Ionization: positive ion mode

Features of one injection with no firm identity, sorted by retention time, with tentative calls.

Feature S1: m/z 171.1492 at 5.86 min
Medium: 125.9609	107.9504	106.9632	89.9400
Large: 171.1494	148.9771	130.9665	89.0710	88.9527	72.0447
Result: The ion is C9H19N2O+. A better scan would help confirm this. Much of the strong signal is not assigned to this ion.

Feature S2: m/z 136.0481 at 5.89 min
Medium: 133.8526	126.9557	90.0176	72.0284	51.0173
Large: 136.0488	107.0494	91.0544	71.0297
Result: The ion is C4H7N3NaO+. This ion alone may not settle the call.

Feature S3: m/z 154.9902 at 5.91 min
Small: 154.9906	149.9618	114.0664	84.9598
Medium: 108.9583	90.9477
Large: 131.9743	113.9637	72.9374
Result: Likely inorganic or metal-containing ion. (p = 0.80)

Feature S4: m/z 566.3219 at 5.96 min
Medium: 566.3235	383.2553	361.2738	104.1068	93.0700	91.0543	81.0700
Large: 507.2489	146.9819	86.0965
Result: Likely formula C28H50NO7P ([M+Na]+, ion C28H50NNaO7P+). Class: Glycerophospholipids. (p = 0.98).
Annotated peaks: 81.0700 = C6H9+; 86.0965 = C5H12N+; 91.0543 = C7H7+; 93.0700 = C7H9+; 104.1068 = C5H14NO+; 146.9819 = C2H5NaO4P+; 361.2738 = C23H37O3+; 507.2489 = C25H41NaO7P+ (loss of C3H9N); 566.3235 = precursor

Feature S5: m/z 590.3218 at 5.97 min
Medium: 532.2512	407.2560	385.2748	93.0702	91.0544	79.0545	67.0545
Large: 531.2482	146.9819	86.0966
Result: A weak lead: LPC 22:6, C30H50NO7P, [M+Na]+. (p = 0.60).
Annotated peaks: 67.0545 = C5H7+; 79.0545 = C6H7+; 86.0966 = C5H12N+; 91.0544 = C7H7+; 93.0702 = C7H9+; 146.9819 = C2H5NaO4P+; 385.2748 = C25H37O3+; 531.2482 = C27H41NaO7P+ (loss of C3H9N)

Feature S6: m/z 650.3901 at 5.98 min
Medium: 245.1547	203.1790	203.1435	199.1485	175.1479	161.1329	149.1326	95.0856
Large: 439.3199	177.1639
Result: Likely formula C35H52O10 ([M+NH4]+, ion C35H56NO10+). (p = 0.88).
Annotated peaks: 95.0856 = C7H11+; 149.1326 = C11H17+; 161.1329 = C12H17+; 175.1479 = C13H19+; 177.1639 = C13H21+; 199.1485 = C15H19+; 203.1435 = C14H19O+; 203.1790 = C15H23+; 245.1547 = C16H21O2+; 439.3199 = C29H43O3+

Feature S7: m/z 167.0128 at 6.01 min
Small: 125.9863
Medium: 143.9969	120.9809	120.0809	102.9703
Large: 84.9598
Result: Reads as calcium adduct ion (CaC5H7N2O2+). (p = 0.86)

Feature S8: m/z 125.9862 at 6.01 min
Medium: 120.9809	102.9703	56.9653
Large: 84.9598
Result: Reads as calcium adduct ion (CaC3H4NO2+). (p = 0.65)

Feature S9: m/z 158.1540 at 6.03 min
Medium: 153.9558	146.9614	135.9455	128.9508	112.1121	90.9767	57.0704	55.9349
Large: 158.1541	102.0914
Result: Likely formula C9H19NO ([M+H]+, ion C9H20NO+).

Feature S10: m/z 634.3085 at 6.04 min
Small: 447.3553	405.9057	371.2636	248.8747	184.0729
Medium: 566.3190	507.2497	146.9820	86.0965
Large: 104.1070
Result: Candidate ion formulas, none certain: C25H55ClNNaO11P+ 0.62. If C25H55ClNNaO11P+: peaks explained: 507.2497 C21H45ClO9P+, 104.1070 C5H14NO+, 86.0965 C5H12N+.

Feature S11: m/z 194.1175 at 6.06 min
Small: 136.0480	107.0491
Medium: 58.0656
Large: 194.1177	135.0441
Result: Tentatively (4-carboxyphenyl)methyl-trimethylazanium, C[N+](C)(C)Cc1ccc(C(=O)O)cc1 (C11H16NO2, [M]+). (p = 0.58).
Annotated peaks: 58.0656 = C3H8N+; 107.0491 = C7H7O+ (loss of C4H9NO); 135.0441 = C8H7O2+ (loss of C3H9N); 194.1177 = precursor
Chance of each structure for C11H16NO2 [M]+: (4-carboxyphenyl)methyl-trimethylazanium, C[N+](C)(C)Cc1ccc(C(=O)O)cc1 (58%); (3-carboxyphenyl)methyl-trimethylazanium, C[N+](C)(C)Cc1cccc(C(=O)O)c1 (6%); other (36%)

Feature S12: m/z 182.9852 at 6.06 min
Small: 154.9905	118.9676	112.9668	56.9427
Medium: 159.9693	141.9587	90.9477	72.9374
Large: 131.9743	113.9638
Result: Likely inorganic or metal-containing ion. (p = 0.80)

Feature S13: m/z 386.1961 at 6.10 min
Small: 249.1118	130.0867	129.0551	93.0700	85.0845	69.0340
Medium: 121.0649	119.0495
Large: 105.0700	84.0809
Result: Best ion formula, uncertain: C22H28NO5+. (p = 0.78).
Annotated peaks: 93.0700 = C7H9+; 105.0700 = C8H9+; 119.0495 = C8H7O+; 121.0649 = C8H9O+; 129.0551 = C6H9O3+; 249.1118 = C14H17O4+

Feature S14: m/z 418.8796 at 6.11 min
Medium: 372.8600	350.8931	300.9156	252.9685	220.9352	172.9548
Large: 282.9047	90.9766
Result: Likely inorganic or metal-containing ion. (p = 0.80)

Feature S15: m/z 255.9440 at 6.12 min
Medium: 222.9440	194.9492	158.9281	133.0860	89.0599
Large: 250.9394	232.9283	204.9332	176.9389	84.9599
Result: Likely inorganic or metal-containing ion. (p = 0.80)

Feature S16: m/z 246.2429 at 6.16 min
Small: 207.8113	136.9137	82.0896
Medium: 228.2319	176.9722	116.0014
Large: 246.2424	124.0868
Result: Best ion formula, uncertain: C14H32NO2+.

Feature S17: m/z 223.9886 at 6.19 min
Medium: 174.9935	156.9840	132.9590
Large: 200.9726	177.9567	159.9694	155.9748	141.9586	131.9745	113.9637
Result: Likely inorganic or metal-containing ion. (p = 0.80)

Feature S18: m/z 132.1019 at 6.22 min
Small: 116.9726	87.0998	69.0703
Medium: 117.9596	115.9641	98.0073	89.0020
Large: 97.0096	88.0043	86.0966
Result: Likely formula C6H13NO2 ([M+H]+, ion C6H14NO2+). Much of the strong signal is not assigned to this ion.

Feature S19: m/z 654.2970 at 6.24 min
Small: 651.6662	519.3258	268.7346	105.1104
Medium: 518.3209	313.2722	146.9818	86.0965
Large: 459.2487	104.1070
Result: By mass alone: 104.1070 C5H14NO+, 86.0965 C5H12N+.

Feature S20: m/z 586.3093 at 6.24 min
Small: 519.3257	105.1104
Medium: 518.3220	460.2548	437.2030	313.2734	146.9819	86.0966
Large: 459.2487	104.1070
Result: By mass alone: 104.1070 C5H14NO+, 86.0966 C5H12N+.

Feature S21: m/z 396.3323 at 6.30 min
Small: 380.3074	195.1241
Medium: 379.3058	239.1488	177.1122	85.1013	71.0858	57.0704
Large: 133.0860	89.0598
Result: Tentatively 2-[2-[2-[2-(2-decoxyethoxy)ethoxy]ethoxy]ethoxy]ethanol, CCCCCCCCCCOCCOCCOCCOCCOCCO or a related isomer (C20H42O6, [M+NH4]+). Class: Organooxygen compounds. (p = 0.53).
Annotated peaks: 57.0704 = C4H9+; 71.0858 = C5H11+; 85.1013 = C6H13+; 89.0598 = C4H9O2+; 133.0860 = C6H13O3+; 177.1122 = C8H17O4+; 239.1488 = C10H23O6+; 379.3058 = C20H43O6+ (loss of NH3)
Chance of each structure for C20H42O6 [M+NH4]+: 2-[2-[2-[2-(2-decoxyethoxy)ethoxy]ethoxy]ethoxy]ethanol, CCCCCCCCCCOCCOCCOCCOCCOCCO (53%); CCCCC(C)CCCCOCCOCCOCCOCCOCCO (6%); CCCCCCC(C)CCOCCOCCOCCOCCOCCO (5%); CC(C)CCCCCCCOCCOCCOCCOCCOCCO (4%); CCCCCC(C)CCCOCCOCCOCCOCCOCCO (4%); other (28%)

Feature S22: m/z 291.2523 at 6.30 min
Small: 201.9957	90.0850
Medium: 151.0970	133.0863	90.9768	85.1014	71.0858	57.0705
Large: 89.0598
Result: Likely 2-[2-(2-decoxyethoxy)ethoxy]ethanol, CCCCCCCCCCOCCOCCOCCO or a close isomer (C16H34O4, [M+H]+). Class: Organooxygen compounds. (p = 0.74).
Annotated peaks: 57.0705 = C4H9+; 71.0858 = C5H11+; 85.1014 = C6H13+; 151.0970 = C6H15O4+
Chance of each structure for C16H34O4 [M+H]+: 2-[2-(2-decoxyethoxy)ethoxy]ethanol, CCCCCCCCCCOCCOCCOCCO (74%); other (26%)

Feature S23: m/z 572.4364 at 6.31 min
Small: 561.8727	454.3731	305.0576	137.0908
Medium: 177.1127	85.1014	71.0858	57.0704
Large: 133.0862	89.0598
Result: Tentatively CCCCCCCCCCOCCOCCOCCOCCOCCOCCOCCOCCOCCO or a related isomer (C28H58O10, [M+NH4]+). Class: Organooxygen compounds. (p = 0.51).
Annotated peaks: 57.0704 = C4H9+; 71.0858 = C5H11+; 85.1014 = C6H13+; 89.0598 = C4H9O2+; 133.0862 = C6H13O3+; 177.1127 = C8H17O4+
Chance of each structure for C28H58O10 [M+NH4]+: CCCCCCCCCCOCCOCCOCCOCCOCCOCCOCCOCCOCCO (51%); CC(C)CCCCCCCOCCOCCOCCOCCOCCOCCOCCOCCOCCO (4%); other (45%)

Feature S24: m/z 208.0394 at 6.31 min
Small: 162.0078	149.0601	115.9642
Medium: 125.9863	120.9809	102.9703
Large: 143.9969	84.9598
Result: Reads as calcium adduct ion (CaC7H10N3O2+). (p = 0.80)

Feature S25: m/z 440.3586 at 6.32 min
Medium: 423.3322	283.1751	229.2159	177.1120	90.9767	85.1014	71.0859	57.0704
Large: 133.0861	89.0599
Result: Tentatively CCCCCCCCCCOCCOCCOCCOCCOCCOCCO or a related isomer (C22H46O7, [M+NH4]+). Class: Organooxygen compounds. (p = 0.64).
Annotated peaks: 57.0704 = C4H9+; 71.0859 = C5H11+; 85.1014 = C6H13+; 89.0599 = C4H9O2+; 133.0861 = C6H13O3+; 177.1120 = C8H17O4+; 229.2159 = C14H29O2+; 283.1751 = C12H27O7+; 423.3322 = C22H47O7+ (loss of NH3)
Chance of each structure for C22H46O7 [M+NH4]+: CCCCCCCCCCOCCOCCOCCOCCOCCOCCO (64%); CC(C)CCCCCCCOCCOCCOCCOCCOCCOCCO (6%); other (30%)

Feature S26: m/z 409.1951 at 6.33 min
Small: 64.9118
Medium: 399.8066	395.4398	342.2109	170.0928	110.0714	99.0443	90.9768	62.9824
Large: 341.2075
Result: Candidate ion formulas, none certain: C19H26N6NaO3+ 0.40. By mass alone: 110.0714 C5H8N3+, 99.0443 C5H7O2+.

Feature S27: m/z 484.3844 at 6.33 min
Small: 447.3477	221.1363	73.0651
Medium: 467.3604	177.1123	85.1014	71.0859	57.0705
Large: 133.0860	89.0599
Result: Tentatively CCCCCCCCCCOCCOCCOCCOCCOCCOCCOCCO or a related isomer (C24H50O8, [M+NH4]+). Class: Organooxygen compounds. (p = 0.67).
Annotated peaks: 57.0705 = C4H9+; 71.0859 = C5H11+; 85.1014 = C6H13+; 89.0599 = C4H9O2+; 133.0860 = C6H13O3+; 177.1123 = C8H17O4+
Chance of each structure for C24H50O8 [M+NH4]+: CCCCCCCCCCOCCOCCOCCOCCOCCOCCOCCO (67%); other (33%)

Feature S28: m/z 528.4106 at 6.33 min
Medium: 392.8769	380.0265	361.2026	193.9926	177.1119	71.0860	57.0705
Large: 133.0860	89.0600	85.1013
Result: Tentatively CCCCCCCCCCOCCOCCOCCOCCOCCOCCOCCOCCO or a related isomer (C26H54O9, [M+NH4]+). Class: Organooxygen compounds. (p = 0.69).
Annotated peaks: 57.0705 = C4H9+; 71.0860 = C5H11+; 85.1013 = C6H13+; 89.0600 = C4H9O2+; 133.0860 = C6H13O3+; 177.1119 = C8H17O4+
Chance of each structure for C26H54O9 [M+NH4]+: CCCCCCCCCCOCCOCCOCCOCCOCCOCCOCCOCCO (69%); other (31%)

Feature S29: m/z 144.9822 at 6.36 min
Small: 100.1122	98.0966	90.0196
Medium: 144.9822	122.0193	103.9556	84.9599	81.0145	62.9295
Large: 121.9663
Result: Likely inorganic or metal-containing ion. (p = 0.80)

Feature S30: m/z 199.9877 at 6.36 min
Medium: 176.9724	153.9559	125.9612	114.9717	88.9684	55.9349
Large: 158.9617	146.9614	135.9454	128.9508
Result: Likely inorganic or metal-containing ion. (p = 0.80)

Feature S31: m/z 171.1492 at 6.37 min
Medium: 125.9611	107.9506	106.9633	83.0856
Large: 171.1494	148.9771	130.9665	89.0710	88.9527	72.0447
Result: Likely formula C9H18N2O ([M+H]+, ion C9H19N2O+). Much of the strong signal is not assigned to this ion.

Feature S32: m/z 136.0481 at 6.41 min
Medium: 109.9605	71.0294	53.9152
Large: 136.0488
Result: Best ion formula, uncertain: C4H7N3NaO+. This ion alone may not settle the call.

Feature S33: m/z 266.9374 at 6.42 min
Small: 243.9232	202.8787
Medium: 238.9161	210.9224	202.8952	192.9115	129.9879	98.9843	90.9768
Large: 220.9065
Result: Likely inorganic or metal-containing ion. (p = 0.80)

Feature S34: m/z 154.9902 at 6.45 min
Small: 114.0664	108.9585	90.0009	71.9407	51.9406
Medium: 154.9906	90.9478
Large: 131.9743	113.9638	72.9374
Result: Likely inorganic or metal-containing ion. (p = 0.80)
